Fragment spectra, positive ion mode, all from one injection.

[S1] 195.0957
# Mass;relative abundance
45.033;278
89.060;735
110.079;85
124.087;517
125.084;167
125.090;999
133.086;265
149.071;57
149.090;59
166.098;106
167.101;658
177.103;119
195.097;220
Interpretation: The ion is C9H12N3O2+. What was isolated is the M+1 isotope of that ion. Energy setting: 30.

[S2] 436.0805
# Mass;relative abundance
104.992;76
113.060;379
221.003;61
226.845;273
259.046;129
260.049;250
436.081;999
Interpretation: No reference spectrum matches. No formula scored well. Losses from the precursor: C6H8O6 to 260.049. By mass alone: 113.060 C6H9O2+. Energy setting: 30.

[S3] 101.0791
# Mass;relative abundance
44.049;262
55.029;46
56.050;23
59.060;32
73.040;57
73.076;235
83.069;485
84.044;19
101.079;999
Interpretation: Best ion formula, uncertain: C5H10NO+. What was isolated is the M+1 isotope of that ion. Energy setting: 30.

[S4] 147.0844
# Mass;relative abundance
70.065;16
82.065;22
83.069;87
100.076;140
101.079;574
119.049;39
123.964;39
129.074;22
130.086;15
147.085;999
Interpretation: The ion is C6H12NO3+. What was isolated is the M+1 isotope of that ion. Energy setting: 30.

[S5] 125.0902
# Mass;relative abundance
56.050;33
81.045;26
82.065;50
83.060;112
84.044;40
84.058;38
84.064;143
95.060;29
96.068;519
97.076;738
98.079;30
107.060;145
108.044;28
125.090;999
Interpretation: Ion C6H10N3+, likely [M+H]+ of C6H9N3; structure open. What was isolated is the M+1 isotope of that ion. Energy setting: 30.

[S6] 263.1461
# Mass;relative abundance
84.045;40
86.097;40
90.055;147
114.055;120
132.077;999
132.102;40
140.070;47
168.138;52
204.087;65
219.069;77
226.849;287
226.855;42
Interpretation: Possibly a dimer of the ion at 132.077. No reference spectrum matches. No formula scored well. By mass alone: 168.138 C10H18NO+, 114.055 C5H8NO2+, 90.055 C3H8NO2+. Energy setting: 30.

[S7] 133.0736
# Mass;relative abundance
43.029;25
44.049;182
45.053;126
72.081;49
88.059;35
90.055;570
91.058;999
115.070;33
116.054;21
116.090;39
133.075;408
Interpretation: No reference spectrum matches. No formula scored well. By mass alone: 90.055 C3H8NO2+, 44.049 C2H6N+. Energy setting: 30.

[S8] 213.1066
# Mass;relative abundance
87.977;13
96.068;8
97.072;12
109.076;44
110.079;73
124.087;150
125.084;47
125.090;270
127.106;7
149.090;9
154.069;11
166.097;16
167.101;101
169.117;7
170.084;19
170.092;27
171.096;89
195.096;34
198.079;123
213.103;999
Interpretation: The ion is C9H14N3O3+. What was isolated is the M+1 isotope of that ion. Energy setting: 30.

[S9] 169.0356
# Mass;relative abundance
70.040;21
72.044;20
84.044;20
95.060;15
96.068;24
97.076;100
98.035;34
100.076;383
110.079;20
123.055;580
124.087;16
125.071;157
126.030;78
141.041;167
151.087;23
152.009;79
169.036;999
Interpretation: The ion is C5H5N4O3+. Energy setting: 30.

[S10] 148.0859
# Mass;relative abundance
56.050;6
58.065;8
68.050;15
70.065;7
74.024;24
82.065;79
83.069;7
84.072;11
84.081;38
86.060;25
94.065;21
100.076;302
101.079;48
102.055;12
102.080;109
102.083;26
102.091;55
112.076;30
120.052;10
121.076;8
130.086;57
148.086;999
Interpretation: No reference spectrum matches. No formula scored well. Losses from the precursor: CH2O2 to 102.080. By mass alone: 102.091 C5H12NO+, 100.076 C5H10NO+, 94.065 C6H8N+, 86.060 C4H8NO+, 84.081 C5H10N+, 82.065 C5H8N+, 74.024 C2H4NO2+. Energy setting: 30.

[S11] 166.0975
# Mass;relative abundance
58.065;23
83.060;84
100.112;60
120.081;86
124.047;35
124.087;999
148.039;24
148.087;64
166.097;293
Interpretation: Ion C8H12N3O+, likely [M+H]+ of C8H11N3O; structure open. Energy setting: 30.
Peaks: m/z 166.097 precursor; m/z 148.087 C8H10N3+ (H2O lost); m/z 124.087 C6H10N3+ (C2H2O lost); m/z 83.060 C4H7N2+ (C4H5NO lost)

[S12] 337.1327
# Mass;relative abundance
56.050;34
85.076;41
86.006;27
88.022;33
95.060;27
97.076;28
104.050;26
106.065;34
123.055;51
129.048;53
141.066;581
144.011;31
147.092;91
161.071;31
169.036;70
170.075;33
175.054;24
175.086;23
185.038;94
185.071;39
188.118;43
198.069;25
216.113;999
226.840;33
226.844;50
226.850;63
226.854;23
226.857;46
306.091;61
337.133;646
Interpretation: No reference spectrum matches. Formula candidates: C15H21N4O3S+, score 0.59. Top candidate: [M+H]+ of C15H20N4O3S. Assuming C15H21N4O3S+: fragments: 306.091 C14H16N3O3S+, 216.113 C12H14N3O+, 188.118 C11H14N3+, 169.036 C5H5N4O3+, 147.092 C9H11N2+, 141.066 C6H9N2O2+, 129.048 C5H9N2S+, 123.055 C6H7N2O+, 85.076 C4H9N2+. Energy setting: 30.

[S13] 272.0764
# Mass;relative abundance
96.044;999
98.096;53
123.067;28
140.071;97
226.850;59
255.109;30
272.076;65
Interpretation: Best ion formula, uncertain: C11H14NO7+. Energy setting: 30.
Ranked candidates for C11H13NO7 [M+H]+: 3-hydroxypyridine glucuronide, O=C(O)C1OC(Oc2cccnc2)C(O)C(O)C1O: 27%; other: 73%
Peaks: m/z 272.076 precursor; m/z 140.071 C7H10NO2+ (C4H4O5 lost); m/z 96.044 C5H6NO+ (C6H8O6 lost)

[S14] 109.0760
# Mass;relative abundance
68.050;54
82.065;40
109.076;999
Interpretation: Best ion formula, uncertain: C6H9N2+. Possibly formed in the source. Energy setting: 30.
Peaks: m/z 109.076 precursor; m/z 82.065 C5H8N+ (HCN lost); m/z 68.050 C4H6N+ (C2H3N lost)

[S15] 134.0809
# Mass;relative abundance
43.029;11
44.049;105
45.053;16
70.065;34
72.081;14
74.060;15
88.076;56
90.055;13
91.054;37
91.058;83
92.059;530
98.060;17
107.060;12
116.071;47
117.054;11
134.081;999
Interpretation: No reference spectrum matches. No formula scored well. Losses from the precursor: CH2O2 to 88.076. By mass alone: 116.071 C5H10NO2+, 88.076 C4H10NO+, 70.065 C4H8N+, 44.049 C2H6N+. Energy setting: 30.

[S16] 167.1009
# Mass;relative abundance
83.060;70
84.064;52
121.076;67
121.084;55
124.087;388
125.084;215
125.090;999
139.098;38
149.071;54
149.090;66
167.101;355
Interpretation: The ion is C8H12N3O+. What was isolated is the M+1 isotope of that ion. Energy setting: 30.
